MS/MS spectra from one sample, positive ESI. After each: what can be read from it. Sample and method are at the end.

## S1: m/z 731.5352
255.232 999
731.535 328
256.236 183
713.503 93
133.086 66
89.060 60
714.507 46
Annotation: Fragments with one fitting formula: 133.086 C6H13O3+, 89.060 C4H9O2+. tR 6.9 min.

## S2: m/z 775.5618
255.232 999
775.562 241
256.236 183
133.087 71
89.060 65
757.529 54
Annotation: Best ion formula, uncertain: C39H81O14+. What was isolated is the M+2 isotope of that ion. tR 6.9 min.

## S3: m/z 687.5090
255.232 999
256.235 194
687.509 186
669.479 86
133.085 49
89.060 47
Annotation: Best ion formula, uncertain: C35H73O12+. What was isolated is the M+2 isotope of that ion. tR 6.9 min.

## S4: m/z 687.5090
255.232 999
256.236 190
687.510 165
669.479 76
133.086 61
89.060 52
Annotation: Best ion formula, uncertain: C35H73O12+. What was isolated is the M+2 isotope of that ion. tR 6.9 min.

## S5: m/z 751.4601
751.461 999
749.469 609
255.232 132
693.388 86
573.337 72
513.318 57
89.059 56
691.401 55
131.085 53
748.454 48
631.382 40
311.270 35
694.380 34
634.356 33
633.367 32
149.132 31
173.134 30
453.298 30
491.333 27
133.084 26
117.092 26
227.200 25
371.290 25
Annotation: Fragments with one fitting formula: 149.132 C11H17+, 131.085 C10H11+, 89.059 C4H9O2+. tR 6.9 min.

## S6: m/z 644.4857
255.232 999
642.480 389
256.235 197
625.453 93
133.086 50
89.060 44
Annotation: Best ion formula, uncertain: C34H71KNO7+. Another ion of the same compound would help confirm this. tR 6.9 min.
Assigned peaks: 255.232: C16H31O2+

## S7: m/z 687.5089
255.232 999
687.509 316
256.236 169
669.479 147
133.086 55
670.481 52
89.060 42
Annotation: Likely formula C35H72O12 ([M+H]+, ion C35H73O12+). What was isolated is the M+2 isotope of that ion. tR 6.9 min.

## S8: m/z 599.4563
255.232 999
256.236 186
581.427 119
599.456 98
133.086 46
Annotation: Best ion formula, uncertain: C31H65O10+. What was isolated is the M+2 isotope of that ion. tR 6.9 min.

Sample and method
Organism: Homo sapiens
Mass spectrometer: maXis impact HD
Extract: 90% ethanol-water
Method: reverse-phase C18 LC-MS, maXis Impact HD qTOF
Material: stool (fecal swab)
Study: American Gut Phase 1 - Metabolomics
Tags: human, stool, fecal, metabolome
